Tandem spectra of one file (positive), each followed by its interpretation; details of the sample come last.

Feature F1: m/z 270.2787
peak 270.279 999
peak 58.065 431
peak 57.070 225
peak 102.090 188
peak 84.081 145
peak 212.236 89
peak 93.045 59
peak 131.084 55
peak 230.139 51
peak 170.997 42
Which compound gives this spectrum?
Likely formula C17H35NO ([M+H]+, ion C17H36NO+). A better scan would help confirm this. RT 5.3 min.
Assigned peaks: 57.070: C4H9+; 58.065: C3H8N+; 84.081: C5H10N+; 212.236: C14H30N+ (loss of C3H6O); 270.279: C17H36NO+ precursor

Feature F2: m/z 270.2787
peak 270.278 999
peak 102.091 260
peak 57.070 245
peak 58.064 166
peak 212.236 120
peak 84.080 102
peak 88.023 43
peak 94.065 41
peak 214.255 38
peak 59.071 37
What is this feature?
Ion formula probably C17H36NO+. A better scan would help confirm this. RT 5.2 min.
Assigned peaks: 57.070: C4H9+; 58.064: C3H8N+; 84.080: C5H10N+; 102.091: C5H12NO+; 270.278: C17H36NO+ precursor

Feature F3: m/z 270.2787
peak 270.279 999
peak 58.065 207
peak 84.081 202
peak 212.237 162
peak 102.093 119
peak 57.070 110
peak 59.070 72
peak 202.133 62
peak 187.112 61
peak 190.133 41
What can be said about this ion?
Ion formula probably C17H36NO+. A better scan would help confirm this. RT 5.3 min.
Assigned peaks: 57.070: C4H9+; 58.065: C3H8N+; 84.081: C5H10N+; 212.237: C14H30N+ (loss of C3H6O); 270.279: C17H36NO+ precursor

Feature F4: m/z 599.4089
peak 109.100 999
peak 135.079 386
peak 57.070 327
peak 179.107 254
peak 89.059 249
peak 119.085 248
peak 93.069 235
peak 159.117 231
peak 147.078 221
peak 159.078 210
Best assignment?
Ion formula probably C40H55O4+. This ion alone may not settle the call. RT 5.2 min.

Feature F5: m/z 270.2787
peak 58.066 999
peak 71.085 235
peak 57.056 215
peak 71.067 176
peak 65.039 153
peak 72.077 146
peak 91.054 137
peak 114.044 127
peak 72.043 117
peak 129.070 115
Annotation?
Ion formula probably C17H36NO+. RT 5.2 min.
Assigned peaks: 58.066: C3H8N+; 65.039: C5H5+; 71.085: C5H11+

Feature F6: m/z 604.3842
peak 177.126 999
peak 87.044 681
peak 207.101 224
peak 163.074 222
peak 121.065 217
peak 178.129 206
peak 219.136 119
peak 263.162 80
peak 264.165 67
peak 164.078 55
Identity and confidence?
Likely Cc1cc(CCC(=O)OCCOCCOCCOC(=O)CCc2cc(C)c(O)c(C(C)(C)C)c2)cc(C(C)(C)C)c1O (C34H50O8, [M+NH4]+). Likely class: Benzene and substituted derivatives. RT 5.3 min.
Assigned peaks: 87.044: C4H7O2+; 121.065: C8H9O+; 163.074: C10H11O2+; 177.126: C12H17O+ (piece *Cc1cc(C)c(O)c(C(C)(C)C)c1); 207.101: C12H15O3+
Structure candidates for C34H50O8 [M+NH4]+, most likely first: Cc1cc(CCC(=O)OCCOCCOCCOC(=O)CCc2cc(C)c(O)c(C(C)(C)C)c2)cc(C(C)(C)C)c1O (83%); not listed (17%)

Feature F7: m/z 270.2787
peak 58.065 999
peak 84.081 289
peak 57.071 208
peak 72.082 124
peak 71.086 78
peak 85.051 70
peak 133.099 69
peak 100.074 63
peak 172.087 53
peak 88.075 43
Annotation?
The ion is C17H36NO+. A better scan would help confirm this. RT 5.2 min.
Assigned peaks: 57.071: C4H9+; 58.065: C3H8N+; 71.086: C5H11+; 84.081: C5H10N+; 88.075: C4H10NO+

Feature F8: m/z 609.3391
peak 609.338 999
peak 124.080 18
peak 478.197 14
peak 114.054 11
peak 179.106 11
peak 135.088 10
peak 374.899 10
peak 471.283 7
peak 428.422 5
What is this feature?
Ion formula probably C34H50NaO8+. A better scan would help confirm this. RT 5.3 min.

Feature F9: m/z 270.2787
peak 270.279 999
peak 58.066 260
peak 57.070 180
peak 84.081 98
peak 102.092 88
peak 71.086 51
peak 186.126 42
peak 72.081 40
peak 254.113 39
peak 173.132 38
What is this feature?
Likely formula C17H35NO ([M+H]+, ion C17H36NO+). A better scan would help confirm this. RT 5.2 min.
Assigned peaks: 57.070: C4H9+; 58.066: C3H8N+; 71.086: C5H11+; 72.081: C4H10N+; 84.081: C5H10N+; 102.092: C5H12NO+; 270.279: C17H36NO+ precursor
Structure candidates for C17H35NO [M+H]+, most likely first: 4-tridecylmorpholine, CCCCCCCCCCCCCN1CCOCC1 (34%); not listed (66%)

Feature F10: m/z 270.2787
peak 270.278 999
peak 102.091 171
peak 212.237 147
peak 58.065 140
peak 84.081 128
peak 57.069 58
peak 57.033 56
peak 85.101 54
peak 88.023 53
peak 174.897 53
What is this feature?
Likely formula C17H35NO ([M+H]+, ion C17H36NO+). RT 5.2 min.
Assigned peaks: 57.033: C3H5O+; 57.069: C4H9+; 58.065: C3H8N+; 84.081: C5H10N+; 85.101: C6H13+; 102.091: C5H12NO+; 212.237: C14H30N+ (loss of C3H6O); 270.278: C17H36NO+ precursor

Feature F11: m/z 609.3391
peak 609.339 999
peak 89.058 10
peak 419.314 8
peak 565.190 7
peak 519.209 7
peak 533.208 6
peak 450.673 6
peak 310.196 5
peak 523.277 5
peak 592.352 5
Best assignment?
Ion formula probably C34H50NaO8+. A better scan would help confirm this. RT 5.3 min.

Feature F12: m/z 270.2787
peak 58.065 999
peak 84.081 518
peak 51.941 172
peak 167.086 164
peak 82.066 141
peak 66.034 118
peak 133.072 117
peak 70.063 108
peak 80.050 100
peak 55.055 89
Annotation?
Ion formula probably C17H36NO+. RT 5.3 min.
Assigned peaks: 55.055: C4H7+; 58.065: C3H8N+; 82.066: C5H8N+; 84.081: C5H10N+
Structure candidates, most likely first: dodecyl-dimethyl-(oxiran-2-ylmethyl)azanium, CCCCCCCCCCCC[N+](C)(C)CC1CO1 as [M]+ (10%); 1-aminoheptadec-3-en-2-ol, CCCCCCCCCCCCCC=CC(O)CN as [M+H]+ (3%); not listed (87%)

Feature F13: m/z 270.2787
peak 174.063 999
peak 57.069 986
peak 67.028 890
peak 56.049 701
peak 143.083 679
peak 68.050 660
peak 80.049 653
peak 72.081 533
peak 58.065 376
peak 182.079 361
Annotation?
The ion is C17H36NO+. A better scan would help confirm this. RT 5.3 min.

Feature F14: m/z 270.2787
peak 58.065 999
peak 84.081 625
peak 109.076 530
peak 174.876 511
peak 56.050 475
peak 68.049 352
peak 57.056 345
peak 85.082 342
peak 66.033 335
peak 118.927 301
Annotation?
Ion formula probably C17H36NO+. RT 5.2 min.
Assigned peaks: 56.050: C3H6N+; 58.065: C3H8N+; 68.049: C4H6N+; 84.081: C5H10N+

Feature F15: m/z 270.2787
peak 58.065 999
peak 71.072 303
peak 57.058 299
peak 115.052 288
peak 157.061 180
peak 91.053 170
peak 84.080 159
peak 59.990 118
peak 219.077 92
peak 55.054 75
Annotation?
The ion is C17H36NO+. A better scan would help confirm this. RT 5.3 min.
Assigned peaks: 55.054: C4H7+; 58.065: C3H8N+; 84.080: C5H10N+

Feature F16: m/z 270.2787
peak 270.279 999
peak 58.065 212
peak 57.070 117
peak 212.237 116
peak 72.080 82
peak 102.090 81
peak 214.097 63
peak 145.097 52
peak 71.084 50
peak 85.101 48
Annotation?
The ion is C17H36NO+. A better scan would help confirm this. RT 5.2 min.
Assigned peaks: 57.070: C4H9+; 58.065: C3H8N+; 72.080: C4H10N+; 85.101: C6H13+; 102.090: C5H12NO+; 212.237: C14H30N+ (loss of C3H6O); 270.279: C17H36NO+ precursor

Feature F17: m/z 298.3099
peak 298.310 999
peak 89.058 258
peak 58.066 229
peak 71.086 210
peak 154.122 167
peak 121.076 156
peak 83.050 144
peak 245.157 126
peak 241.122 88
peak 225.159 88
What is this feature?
Likely formula C19H39NO ([M+H]+, ion C19H40NO+). RT 5.2 min.

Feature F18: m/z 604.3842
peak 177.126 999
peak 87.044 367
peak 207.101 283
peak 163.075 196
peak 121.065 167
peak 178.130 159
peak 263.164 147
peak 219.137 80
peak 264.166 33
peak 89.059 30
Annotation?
Likely Cc1cc(CCC(=O)OCCOCCOCCOC(=O)CCc2cc(C)c(O)c(C(C)(C)C)c2)cc(C(C)(C)C)c1O (C34H50O8, [M+NH4]+). Likely class: Benzene and substituted derivatives. RT 5.3 min.
Assigned peaks: 87.044: C4H7O2+; 121.065: C8H9O+; 163.075: C10H11O2+; 177.126: C12H17O+ (piece *Cc1cc(C)c(O)c(C(C)(C)C)c1); 207.101: C12H15O3+; 219.137: C14H19O2+ (piece *C(=O)CCc1cc(C)c(O)c(C(C)(C)C)c1); 263.164: C16H23O3+ (piece *CCOC(=O)CCc1cc(C)c(O)c(C(C)(C)C)c1)
Structure candidates for C34H50O8 [M+NH4]+, most likely first: Cc1cc(CCC(=O)OCCOCCOCCOC(=O)CCc2cc(C)c(O)c(C(C)(C)C)c2)cc(C(C)(C)C)c1O (85%); not listed (15%)

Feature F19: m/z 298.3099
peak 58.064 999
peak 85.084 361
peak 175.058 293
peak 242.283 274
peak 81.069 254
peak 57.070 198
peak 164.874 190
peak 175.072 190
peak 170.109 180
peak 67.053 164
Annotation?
Likely formula C19H39NO ([M+H]+, ion C19H40NO+). RT 5.2 min.

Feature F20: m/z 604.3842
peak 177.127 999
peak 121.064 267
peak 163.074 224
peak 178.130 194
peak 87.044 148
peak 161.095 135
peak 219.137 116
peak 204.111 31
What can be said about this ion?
Likely Cc1cc(CCC(=O)OCCOCCOCCOC(=O)CCc2cc(C)c(O)c(C(C)(C)C)c2)cc(C(C)(C)C)c1O (C34H50O8, [M+NH4]+). Likely class: Benzene and substituted derivatives. RT 5.3 min.
Assigned peaks: 87.044: C4H7O2+; 121.064: C8H9O+; 161.095: C11H13O+; 163.074: C10H11O2+; 177.127: C12H17O+ (piece *Cc1cc(C)c(O)c(C(C)(C)C)c1); 219.137: C14H19O2+ (piece *C(=O)CCc1cc(C)c(O)c(C(C)(C)C)c1)
Structure candidates for C34H50O8 [M+NH4]+, most likely first: Cc1cc(CCC(=O)OCCOCCOCCOC(=O)CCc2cc(C)c(O)c(C(C)(C)C)c2)cc(C(C)(C)C)c1O (72%); Cc1cc(CCC(=O)OCCOCCOCCOC(=O)CCc2cc(C)c(O)c(C(C)(C)C)c2)cc(CC(C)C)c1O (3%); not listed (25%)

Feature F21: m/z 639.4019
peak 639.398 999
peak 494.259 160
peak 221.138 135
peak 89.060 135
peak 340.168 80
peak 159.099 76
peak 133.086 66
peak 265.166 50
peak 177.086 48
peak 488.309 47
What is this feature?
The ion is C40H56NaO5+. A better scan would help confirm this. RT 5.3 min.

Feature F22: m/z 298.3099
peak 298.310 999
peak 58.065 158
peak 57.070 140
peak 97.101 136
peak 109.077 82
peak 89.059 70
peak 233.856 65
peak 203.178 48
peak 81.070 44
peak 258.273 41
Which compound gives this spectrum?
Likely formula C19H39NO ([M+H]+, ion C19H40NO+). RT 5.3 min.
Assigned peaks: 57.070: C4H9+; 58.065: C3H8N+; 81.070: C6H9+; 97.101: C7H13+; 298.310: C19H40NO+ precursor
Structure candidates for C19H39NO [M+H]+, most likely first: Tridemorph, CCCCCCCCCCCCCN1CC(C)OC(C)C1 (24%); not listed (76%)

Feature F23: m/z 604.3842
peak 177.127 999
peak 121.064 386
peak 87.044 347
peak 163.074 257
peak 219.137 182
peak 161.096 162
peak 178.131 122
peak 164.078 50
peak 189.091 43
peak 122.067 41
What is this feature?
Likely Cc1cc(CCC(=O)OCCOCCOCCOC(=O)CCc2cc(C)c(O)c(C(C)(C)C)c2)cc(C(C)(C)C)c1O (C34H50O8, [M+NH4]+). Likely class: Benzene and substituted derivatives. RT 5.3 min.
Assigned peaks: 87.044: C4H7O2+; 121.064: C8H9O+; 161.096: C11H13O+; 177.127: C12H17O+ (piece *Cc1cc(C)c(O)c(C(C)(C)C)c1); 189.091: C12H13O2+; 219.137: C14H19O2+ (piece *C(=O)CCc1cc(C)c(O)c(C(C)(C)C)c1)
Structure candidates for C34H50O8 [M+NH4]+, most likely first: Cc1cc(CCC(=O)OCCOCCOCCOC(=O)CCc2cc(C)c(O)c(C(C)(C)C)c2)cc(C(C)(C)C)c1O (72%); Cc1cc(CCC(=O)OCCOCCOCCOC(=O)CCc2cc(C)c(O)c(C(C)(C)C)c2)cc(CC(C)C)c1O (3%); not listed (25%)

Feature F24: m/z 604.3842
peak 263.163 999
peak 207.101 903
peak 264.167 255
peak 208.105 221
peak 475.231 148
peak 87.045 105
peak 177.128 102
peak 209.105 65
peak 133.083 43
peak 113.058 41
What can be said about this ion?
Likely Cc1cc(CCC(=O)OCCOCCOCCOC(=O)CCc2cc(C)c(O)c(C(C)(C)C)c2)cc(C(C)(C)C)c1O (C34H50O8, [M+NH4]+). Likely class: Benzene and substituted derivatives. RT 5.3 min.
Assigned peaks: 87.045: C4H7O2+; 177.128: C12H17O+ (piece *Cc1cc(C)c(O)c(C(C)(C)C)c1); 207.101: C12H15O3+; 263.163: C16H23O3+ (piece *CCOC(=O)CCc1cc(C)c(O)c(C(C)(C)C)c1); 475.231: C26H35O8+
Structure candidates for C34H50O8 [M+NH4]+, most likely first: Cc1cc(CCC(=O)OCCOCCOCCOC(=O)CCc2cc(C)c(O)c(C(C)(C)C)c2)cc(C(C)(C)C)c1O (73%); Cc1cc(O)c(C(C)(C)C)cc1CCC(=O)OCCOCCOCCOC(=O)CCc1cc(C(C)(C)C)c(O)cc1C (5%); not listed (22%)

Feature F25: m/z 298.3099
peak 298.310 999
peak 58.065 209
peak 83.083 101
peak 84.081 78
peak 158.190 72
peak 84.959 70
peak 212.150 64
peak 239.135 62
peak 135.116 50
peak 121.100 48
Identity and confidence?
Likely formula C19H39NO ([M+H]+, ion C19H40NO+). RT 5.2 min.

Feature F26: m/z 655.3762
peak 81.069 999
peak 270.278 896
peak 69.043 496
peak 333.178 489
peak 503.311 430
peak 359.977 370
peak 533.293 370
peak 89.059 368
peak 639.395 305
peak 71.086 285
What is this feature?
Small ions: 89.059 C4H9O2+, 81.069 C6H9+, 71.086 C5H11+. RT 5.2 min.

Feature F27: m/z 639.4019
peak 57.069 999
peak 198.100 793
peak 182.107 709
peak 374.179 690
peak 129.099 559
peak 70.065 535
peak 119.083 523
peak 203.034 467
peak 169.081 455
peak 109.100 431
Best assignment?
Small ions: 70.065 C4H8N+, 57.069 C4H9+. RT 5.2 min.

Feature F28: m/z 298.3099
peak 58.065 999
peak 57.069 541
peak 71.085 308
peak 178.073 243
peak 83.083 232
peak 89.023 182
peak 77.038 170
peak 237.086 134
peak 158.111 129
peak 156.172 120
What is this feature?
Likely formula C19H39NO ([M+H]+, ion C19H40NO+). RT 5.3 min.
Assigned peaks: 57.069: C4H9+; 58.065: C3H8N+; 71.085: C5H11+

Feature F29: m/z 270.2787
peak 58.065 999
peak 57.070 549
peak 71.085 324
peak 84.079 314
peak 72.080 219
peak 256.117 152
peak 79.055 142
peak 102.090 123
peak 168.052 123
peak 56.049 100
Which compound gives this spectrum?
Likely formula C17H36NO ([M]+, ion C17H36NO+). RT 5.3 min.
Assigned peaks: 56.049: C3H6N+; 57.070: C4H9+; 58.065: C3H8N+; 71.085: C5H11+; 72.080: C4H10N+; 79.055: C6H7+; 102.090: C5H12NO+
Structure candidates for C17H36NO [M]+, most likely first: dodecyl-[(E)-3-hydroxyprop-1-enyl]-dimethylazanium, CCCCCCCCCCCC[N+](C)(C)C=CCO (27%); dodecyl-dimethyl-(oxiran-2-ylmethyl)azanium, CCCCCCCCCCCC[N+](C)(C)CC1CO1 (10%); dodecyl-dimethyl-(2-oxopropyl)azanium, CCCCCCCCCCCC[N+](C)(C)CC(C)=O (4%); not listed (59%)

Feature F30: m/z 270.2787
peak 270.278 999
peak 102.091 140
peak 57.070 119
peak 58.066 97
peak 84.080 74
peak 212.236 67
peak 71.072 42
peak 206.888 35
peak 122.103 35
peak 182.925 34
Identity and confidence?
Likely formula C17H36NO ([M]+, ion C17H36NO+). RT 5.3 min.
Assigned peaks: 57.070: C4H9+; 58.066: C3H8N+; 84.080: C5H10N+; 102.091: C5H12NO+; 212.236: C14H30N+ (loss of C3H6O); 270.278: C17H36NO+ precursor
Structure candidates for C17H36NO [M]+, most likely first: dodecyl-[(E)-3-hydroxyprop-1-enyl]-dimethylazanium, CCCCCCCCCCCC[N+](C)(C)C=CCO (26%); dodecyl-dimethyl-(oxiran-2-ylmethyl)azanium, CCCCCCCCCCCC[N+](C)(C)CC1CO1 (10%); dodecyl-dimethyl-(2-oxopropyl)azanium, CCCCCCCCCCCC[N+](C)(C)CC(C)=O (4%); not listed (60%)

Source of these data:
Species: Tunicata
Mass spectrometer: 6545 Q-TOF LC/MS
Preparation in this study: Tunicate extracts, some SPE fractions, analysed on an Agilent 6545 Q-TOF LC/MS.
Material: tunicate
Method: Agilent 6545 Q-TOF LC/MS
Title: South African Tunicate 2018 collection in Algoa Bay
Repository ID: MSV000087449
